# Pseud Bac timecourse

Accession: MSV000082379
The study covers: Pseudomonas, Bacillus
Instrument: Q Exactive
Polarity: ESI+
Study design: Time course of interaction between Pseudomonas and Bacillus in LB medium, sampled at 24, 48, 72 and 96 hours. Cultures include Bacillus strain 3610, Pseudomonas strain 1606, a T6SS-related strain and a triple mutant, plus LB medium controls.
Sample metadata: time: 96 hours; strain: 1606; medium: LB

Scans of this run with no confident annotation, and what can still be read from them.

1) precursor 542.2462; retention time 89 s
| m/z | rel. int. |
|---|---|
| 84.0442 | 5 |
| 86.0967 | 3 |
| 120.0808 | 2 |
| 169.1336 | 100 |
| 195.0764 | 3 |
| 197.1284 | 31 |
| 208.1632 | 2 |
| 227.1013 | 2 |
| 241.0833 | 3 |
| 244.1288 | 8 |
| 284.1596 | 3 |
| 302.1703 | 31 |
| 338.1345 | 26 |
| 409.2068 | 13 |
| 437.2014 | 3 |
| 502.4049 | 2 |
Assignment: Likely formula C23H35N5O10 ([M+H]+, ion C23H36N5O10+). Class: Polypeptides.
Annotated peaks: 84.0442: C4H6NO+; 169.1336: C9H17N2O+; 197.1284: C10H17N2O2+; 244.1288: C10H18N3O4+; 302.1703: C13H24N3O5+; 338.1345: C15H20N3O6+
Structure candidates for C23H35N5O10 [M+H]+, most likely first: CC(C)C(NC(=O)C1CCCN1C(=O)C(CCC(=O)O)NC(=O)C1CCC(=O)N1)C(=O)NC(CO)C(=O)O (in silico) (0.10); none of these (0.90)

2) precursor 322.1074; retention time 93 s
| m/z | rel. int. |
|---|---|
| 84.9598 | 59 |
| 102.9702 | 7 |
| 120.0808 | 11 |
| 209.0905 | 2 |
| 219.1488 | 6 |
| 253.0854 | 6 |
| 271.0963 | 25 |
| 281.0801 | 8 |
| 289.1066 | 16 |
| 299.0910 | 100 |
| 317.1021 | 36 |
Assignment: Likely calcium adduct ion: CaC13H20N3O4+.

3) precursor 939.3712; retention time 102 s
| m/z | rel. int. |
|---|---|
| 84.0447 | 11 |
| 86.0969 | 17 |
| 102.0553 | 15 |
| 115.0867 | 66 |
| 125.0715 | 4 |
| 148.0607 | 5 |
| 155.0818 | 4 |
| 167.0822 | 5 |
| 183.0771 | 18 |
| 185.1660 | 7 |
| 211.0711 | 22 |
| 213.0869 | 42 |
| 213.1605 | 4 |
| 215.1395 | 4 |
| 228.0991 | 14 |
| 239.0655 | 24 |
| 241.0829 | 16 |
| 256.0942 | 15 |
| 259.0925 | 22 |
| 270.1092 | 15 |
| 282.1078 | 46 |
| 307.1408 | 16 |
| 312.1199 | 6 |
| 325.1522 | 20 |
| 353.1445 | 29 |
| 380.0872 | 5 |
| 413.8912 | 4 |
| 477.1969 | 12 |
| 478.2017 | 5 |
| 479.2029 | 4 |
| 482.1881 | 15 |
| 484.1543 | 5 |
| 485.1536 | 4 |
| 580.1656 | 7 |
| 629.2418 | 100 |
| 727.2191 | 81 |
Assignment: Fragments with one fitting formula: 148.0607 C5H10NO4+, 115.0867 C5H11N2O+, 102.0553 C4H8NO2+, 86.0969 C5H12N+, 84.0447 C4H6NO+.

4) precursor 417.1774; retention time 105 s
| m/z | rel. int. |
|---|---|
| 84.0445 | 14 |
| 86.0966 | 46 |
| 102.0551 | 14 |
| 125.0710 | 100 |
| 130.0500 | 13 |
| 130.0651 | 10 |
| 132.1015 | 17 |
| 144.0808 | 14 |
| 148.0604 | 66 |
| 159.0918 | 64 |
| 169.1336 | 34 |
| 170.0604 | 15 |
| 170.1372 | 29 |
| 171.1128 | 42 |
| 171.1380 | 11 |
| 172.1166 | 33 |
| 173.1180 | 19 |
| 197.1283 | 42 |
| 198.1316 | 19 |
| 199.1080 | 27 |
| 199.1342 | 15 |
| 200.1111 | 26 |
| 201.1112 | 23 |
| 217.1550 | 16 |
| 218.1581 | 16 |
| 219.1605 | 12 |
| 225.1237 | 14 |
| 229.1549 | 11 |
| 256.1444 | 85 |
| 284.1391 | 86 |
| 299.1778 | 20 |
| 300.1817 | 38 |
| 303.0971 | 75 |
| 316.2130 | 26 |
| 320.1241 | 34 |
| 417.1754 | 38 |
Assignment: Fragments with one fitting formula: 173.1180 C9H17O3+, 171.1128 C8H15N2O2+, 169.1336 C9H17N2O+, 159.0918 C10H11N2+, 144.0808 C10H10N+, 130.0651 C9H8N+, 130.0500 C5H8NO3+, 125.0710 C6H9N2O+, 102.0551 C4H8NO2+, 86.0966 C5H12N+, 84.0445 C4H6NO+.

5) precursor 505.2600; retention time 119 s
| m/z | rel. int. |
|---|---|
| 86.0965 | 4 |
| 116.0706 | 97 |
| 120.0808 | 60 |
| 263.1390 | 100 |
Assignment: Fragments with one fitting formula: 120.0808 C8H10N+, 116.0706 C5H10NO2+. Formula candidates: C19H41N2O13+ (97% of fragment height).

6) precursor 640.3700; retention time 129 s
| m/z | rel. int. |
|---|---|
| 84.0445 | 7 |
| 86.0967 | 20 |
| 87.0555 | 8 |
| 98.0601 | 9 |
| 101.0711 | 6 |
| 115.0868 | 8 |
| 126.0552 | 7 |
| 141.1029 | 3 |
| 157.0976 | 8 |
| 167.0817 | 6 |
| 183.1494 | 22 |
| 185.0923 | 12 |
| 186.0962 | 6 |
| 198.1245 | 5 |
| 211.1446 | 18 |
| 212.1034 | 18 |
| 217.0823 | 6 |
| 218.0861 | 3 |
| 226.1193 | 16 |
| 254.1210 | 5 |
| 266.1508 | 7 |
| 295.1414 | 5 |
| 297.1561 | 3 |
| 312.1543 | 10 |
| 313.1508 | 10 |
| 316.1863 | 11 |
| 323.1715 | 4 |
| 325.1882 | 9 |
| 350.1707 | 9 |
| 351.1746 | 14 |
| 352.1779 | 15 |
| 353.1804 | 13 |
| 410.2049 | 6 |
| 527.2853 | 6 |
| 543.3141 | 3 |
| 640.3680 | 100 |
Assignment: Ion formula probably C29H50N7O9+. This ion alone may not settle the call.
Annotated peaks: 84.0445: C4H6NO+; 86.0967: C5H12N+; 87.0555: C3H7N2O+; 98.0601: C5H8NO+; 101.0711: C4H9N2O+; 115.0868: C5H11N2O+; 126.0552: C6H8NO2+; 141.1029: C7H13N2O+; 157.0976: C7H13N2O2+; 167.0817: C8H11N2O2+; 183.1494: C10H19N2O+; 185.0923: C8H13N2O3+; 198.1245: C9H16N3O2+; 211.1446: C11H19N2O2+; 212.1034: C9H14N3O3+; 217.0823: C8H13N2O5+; 226.1193: C10H16N3O3+; 266.1508: C13H20N3O3+; 297.1561: C13H21N4O4+; 316.1863: C14H26N3O5+; 325.1882: C15H25N4O4+; 350.1707: C17H24N3O5+; 352.1779: C19H22N5O2+; 353.1804: C15H29O9+; 543.3141: C24H43N6O8+ (loss of C5H7NO); 640.3680: C29H50N7O9+ precursor

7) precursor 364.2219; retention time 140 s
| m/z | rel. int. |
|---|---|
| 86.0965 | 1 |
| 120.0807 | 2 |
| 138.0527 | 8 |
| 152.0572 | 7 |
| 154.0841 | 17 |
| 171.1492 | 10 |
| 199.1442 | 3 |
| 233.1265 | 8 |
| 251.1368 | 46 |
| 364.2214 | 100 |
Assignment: [M+Na]+ of C17H31N3O4; a weak lead is diprotin A, CCC(C)C(N)C(=O)N1CCCC1C(=O)NC(C(=O)O)C(C)CC or something close to it.
Annotated peaks: 120.0807: C8H10N+; 138.0527: C5H9NNaO2+; 152.0572: C7H8N2O2+•; 154.0841: C6H13NNaO2+; 171.1492: C9H19N2O+ (loss of C8H12NNaO3); 199.1442: C10H19N2O2+ (loss of C7H12NNaO2); 233.1265: C11H18N2NaO2+ (loss of C6H13NO2); 251.1368: C11H20N2NaO3+ (loss of C6H11NO); 364.2214: C17H31N3NaO4+ precursor
Structure candidates for C17H31N3O4 [M+Na]+, most likely first: diprotin A, CCC(C)C(N)C(=O)N1CCCC1C(=O)NC(C(=O)O)C(C)CC (0.18); none of these (0.82)

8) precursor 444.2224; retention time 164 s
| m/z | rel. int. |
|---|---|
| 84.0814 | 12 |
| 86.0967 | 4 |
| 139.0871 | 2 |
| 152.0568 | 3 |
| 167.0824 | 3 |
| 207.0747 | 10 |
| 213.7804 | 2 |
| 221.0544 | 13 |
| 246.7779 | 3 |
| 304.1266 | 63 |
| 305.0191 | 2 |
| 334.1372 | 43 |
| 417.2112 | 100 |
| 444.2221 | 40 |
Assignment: Neutral losses: HCN to 417.2112. Fragments with one fitting formula: 84.0814 C5H10N+.

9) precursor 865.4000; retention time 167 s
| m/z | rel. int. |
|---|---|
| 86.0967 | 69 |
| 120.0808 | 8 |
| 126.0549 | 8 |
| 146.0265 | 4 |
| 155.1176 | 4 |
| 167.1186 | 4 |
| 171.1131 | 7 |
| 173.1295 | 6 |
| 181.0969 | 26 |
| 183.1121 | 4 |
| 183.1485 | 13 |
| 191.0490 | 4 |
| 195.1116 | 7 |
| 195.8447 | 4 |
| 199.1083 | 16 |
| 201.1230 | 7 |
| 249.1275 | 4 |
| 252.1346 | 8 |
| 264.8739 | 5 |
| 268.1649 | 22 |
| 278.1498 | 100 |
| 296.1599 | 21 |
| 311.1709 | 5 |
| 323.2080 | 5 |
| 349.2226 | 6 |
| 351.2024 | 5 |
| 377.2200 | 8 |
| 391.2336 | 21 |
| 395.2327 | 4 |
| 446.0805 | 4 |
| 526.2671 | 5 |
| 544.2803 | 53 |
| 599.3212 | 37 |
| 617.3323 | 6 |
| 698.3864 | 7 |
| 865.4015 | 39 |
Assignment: Fragments with one fitting formula: 171.1131 C8H15N2O2+, 126.0549 C6H8NO2+, 120.0808 C8H10N+, 86.0967 C5H12N+.

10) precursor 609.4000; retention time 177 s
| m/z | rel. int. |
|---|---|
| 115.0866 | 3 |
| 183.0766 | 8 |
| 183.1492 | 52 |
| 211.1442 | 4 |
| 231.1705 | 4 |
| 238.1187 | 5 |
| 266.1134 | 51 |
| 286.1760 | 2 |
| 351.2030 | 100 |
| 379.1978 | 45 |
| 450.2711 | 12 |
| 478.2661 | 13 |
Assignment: Likely formula C30H52N6O7 ([M+H]+, ion C30H53N6O7+). This scan alone may not settle the call.
Annotated peaks: 183.0766: C8H11N2O3+; 183.1492: C10H19N2O+; 211.1442: C11H19N2O2+; 238.1187: C11H16N3O3+; 266.1134: C12H16N3O4+; 351.2030: C17H27N4O4+; 379.1978: C18H27N4O5+; 450.2711: C22H36N5O5+ (loss of C8H17NO2); 478.2661: C23H36N5O6+ (loss of C7H17NO)

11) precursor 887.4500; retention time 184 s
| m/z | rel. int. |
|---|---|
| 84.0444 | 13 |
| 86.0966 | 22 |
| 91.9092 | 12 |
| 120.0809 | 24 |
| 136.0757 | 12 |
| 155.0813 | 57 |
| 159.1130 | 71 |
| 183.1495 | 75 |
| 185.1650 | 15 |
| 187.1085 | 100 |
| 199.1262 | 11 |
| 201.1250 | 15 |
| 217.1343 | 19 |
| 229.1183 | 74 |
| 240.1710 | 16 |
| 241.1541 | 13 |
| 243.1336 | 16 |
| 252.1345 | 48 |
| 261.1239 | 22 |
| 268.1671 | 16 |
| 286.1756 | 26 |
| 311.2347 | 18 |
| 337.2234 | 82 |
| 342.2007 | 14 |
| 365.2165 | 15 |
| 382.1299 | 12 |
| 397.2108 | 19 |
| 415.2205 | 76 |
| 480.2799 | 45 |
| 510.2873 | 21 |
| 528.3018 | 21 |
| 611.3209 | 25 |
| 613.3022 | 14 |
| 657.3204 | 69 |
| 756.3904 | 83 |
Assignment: Fragments with one fitting formula: 159.1130 C7H15N2O2+, 136.0757 C8H10NO+, 120.0809 C8H10N+, 86.0966 C5H12N+, 84.0444 C4H6NO+.

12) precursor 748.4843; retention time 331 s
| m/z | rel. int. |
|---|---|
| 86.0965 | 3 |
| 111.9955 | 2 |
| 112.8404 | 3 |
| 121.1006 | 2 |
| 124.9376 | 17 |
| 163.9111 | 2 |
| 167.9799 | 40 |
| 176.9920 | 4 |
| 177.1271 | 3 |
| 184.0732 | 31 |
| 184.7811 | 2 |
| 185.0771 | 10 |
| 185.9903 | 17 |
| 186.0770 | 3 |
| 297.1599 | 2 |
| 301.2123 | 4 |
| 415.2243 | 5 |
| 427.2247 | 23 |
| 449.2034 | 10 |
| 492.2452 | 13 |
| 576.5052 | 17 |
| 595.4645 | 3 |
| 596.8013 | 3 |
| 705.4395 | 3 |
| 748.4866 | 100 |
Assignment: Fragments with one fitting formula: 121.1006 C9H13+, 86.0965 C5H12N+.

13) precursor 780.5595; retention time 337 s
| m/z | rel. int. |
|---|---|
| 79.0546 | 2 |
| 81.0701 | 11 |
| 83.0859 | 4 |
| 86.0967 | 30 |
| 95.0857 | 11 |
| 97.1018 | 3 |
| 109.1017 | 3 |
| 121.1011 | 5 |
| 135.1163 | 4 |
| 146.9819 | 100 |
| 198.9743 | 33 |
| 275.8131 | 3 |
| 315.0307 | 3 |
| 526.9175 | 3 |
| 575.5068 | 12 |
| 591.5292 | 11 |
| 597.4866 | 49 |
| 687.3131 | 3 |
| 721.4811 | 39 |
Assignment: Ion formula probably C41H80N3NaO7P+. This ion alone may not settle the call.
Annotated peaks: 81.0701: C6H9+; 83.0859: C6H11+; 86.0967: C5H12N+; 95.0857: C7H11+; 121.1011: C9H13+; 135.1163: C10H15+; 146.9819: C2H5NaO4P+; 198.9743: C2H4N2O7P+

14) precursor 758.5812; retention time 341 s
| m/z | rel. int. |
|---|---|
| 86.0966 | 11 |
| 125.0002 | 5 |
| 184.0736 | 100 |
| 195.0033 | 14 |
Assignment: Likely formula C41H77N2O7P ([M+NH4]+, ion C41H81N3O7P+). Class: Sphingolipids.
Annotated peaks: 86.0966: C5H12N+; 125.0002: C2H6O4P+; 184.0736: C5H15NO4P+

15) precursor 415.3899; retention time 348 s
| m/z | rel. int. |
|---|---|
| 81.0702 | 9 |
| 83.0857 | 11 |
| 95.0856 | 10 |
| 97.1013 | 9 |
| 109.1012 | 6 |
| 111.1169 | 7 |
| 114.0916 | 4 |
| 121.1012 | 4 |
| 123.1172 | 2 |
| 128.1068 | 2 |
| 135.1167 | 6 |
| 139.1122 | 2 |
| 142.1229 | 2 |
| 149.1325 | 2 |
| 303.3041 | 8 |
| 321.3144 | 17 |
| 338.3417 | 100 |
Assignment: Ion formula probably C24H51N2O3+.
Annotated peaks: 81.0702: C6H9+; 83.0857: C6H11+; 95.0856: C7H11+; 97.1013: C7H13+; 109.1012: C8H13+; 111.1169: C8H15+; 135.1167: C10H15+; 303.3041: C22H39+ (loss of C2H12N2O3); 321.3144: C22H41O+ (loss of C2H10N2O2); 338.3417: C22H44NO+ (loss of C2H7NO2)

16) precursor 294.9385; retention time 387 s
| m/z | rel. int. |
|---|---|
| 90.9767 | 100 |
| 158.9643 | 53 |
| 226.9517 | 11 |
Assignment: Likely inorganic or metal-containing ion.

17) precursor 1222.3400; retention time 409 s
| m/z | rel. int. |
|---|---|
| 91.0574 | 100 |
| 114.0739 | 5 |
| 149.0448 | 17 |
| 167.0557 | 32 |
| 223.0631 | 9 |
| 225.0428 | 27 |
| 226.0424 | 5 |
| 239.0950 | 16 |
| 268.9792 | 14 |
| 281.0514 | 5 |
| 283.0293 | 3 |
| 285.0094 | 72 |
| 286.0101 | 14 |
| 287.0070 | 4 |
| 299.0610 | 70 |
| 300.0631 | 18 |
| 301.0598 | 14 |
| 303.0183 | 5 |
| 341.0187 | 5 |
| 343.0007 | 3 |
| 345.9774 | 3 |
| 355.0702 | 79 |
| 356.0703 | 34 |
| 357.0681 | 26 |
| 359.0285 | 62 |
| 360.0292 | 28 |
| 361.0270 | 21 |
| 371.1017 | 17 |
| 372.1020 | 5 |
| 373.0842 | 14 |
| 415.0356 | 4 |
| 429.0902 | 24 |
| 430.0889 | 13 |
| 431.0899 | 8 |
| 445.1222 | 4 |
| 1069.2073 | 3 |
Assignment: Likely siloxane background ion.
